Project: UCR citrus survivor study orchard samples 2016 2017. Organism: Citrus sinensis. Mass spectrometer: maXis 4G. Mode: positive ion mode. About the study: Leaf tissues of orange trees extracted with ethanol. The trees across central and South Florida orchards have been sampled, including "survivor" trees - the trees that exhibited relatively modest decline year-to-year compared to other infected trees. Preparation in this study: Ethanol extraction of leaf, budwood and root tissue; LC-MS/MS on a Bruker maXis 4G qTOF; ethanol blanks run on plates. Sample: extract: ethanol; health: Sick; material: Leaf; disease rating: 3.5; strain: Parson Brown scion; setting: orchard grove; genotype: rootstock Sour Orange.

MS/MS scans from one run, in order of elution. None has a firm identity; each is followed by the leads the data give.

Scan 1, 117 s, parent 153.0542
93.0699; 14%
111.0450; 19% "C6H7O2+ (C2H2O lost)"
115.9618; 10%
116.9285; 8%
125.0597; 64% "C7H9O2+ (CO lost)"
126.0673; 9%
129.9751; 10%
131.9748; 10%
136.9419; 8%
137.0948; 4%
144.9830; 10%
147.0042; 11%
151.0365; 12%
153.0545; 100% "C8H9O3+ precursor"
ID: C8H9O3+; most likely C8H8O3 as [M+H]+. No structure assigned.
Candidates for C8H8O3 [M+H]+, with the chance of each: 0.15 Vanillin, COc1cc(C=O)ccc1O; 0.05 2-(4-methyl-5-oxofuran-2-ylidene)propanal, CC1=CC(=C(C)C=O)OC1=O; 0.04 5-methyl-4-prop-1-en-2-ylfuran-2,3-dione, C=C(C)C1=C(C)OC(=O)C1=O; 0.76 something else

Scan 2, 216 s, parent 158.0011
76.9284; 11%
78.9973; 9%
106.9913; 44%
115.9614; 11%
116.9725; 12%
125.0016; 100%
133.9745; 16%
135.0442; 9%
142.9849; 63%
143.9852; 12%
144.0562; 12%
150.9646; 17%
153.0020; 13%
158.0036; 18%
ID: Reads as inorganic or metal-containing ion.

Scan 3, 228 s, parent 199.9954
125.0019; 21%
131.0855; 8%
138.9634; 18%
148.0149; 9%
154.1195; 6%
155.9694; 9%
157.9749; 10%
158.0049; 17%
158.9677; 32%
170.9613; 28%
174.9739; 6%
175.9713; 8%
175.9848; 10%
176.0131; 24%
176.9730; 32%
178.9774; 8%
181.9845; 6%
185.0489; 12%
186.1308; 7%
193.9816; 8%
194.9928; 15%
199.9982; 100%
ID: Mass differences fit H2O to 181.9845.

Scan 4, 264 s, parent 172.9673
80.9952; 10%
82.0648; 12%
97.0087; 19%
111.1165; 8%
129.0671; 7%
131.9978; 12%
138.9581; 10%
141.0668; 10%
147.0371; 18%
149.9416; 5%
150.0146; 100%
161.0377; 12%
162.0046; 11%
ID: Not annotated.

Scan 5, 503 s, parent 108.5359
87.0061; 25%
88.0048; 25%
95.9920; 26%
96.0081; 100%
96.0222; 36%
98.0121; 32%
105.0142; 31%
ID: Unknown.

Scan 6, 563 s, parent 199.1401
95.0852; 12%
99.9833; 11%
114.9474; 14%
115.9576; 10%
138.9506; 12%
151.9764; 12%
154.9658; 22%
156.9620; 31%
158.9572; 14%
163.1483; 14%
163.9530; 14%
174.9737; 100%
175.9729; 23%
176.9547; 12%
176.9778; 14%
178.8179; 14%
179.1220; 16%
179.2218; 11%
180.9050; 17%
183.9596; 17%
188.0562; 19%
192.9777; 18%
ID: No confident match or formula.

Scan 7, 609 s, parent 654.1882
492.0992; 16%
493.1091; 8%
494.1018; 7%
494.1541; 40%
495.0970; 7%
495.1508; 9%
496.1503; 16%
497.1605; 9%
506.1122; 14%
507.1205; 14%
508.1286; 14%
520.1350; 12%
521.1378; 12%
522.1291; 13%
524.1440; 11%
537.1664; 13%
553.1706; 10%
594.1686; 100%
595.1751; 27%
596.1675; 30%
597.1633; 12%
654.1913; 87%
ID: Mass differences fit C2H4O2 to 594.1686, C6H10O4 to 508.1286.
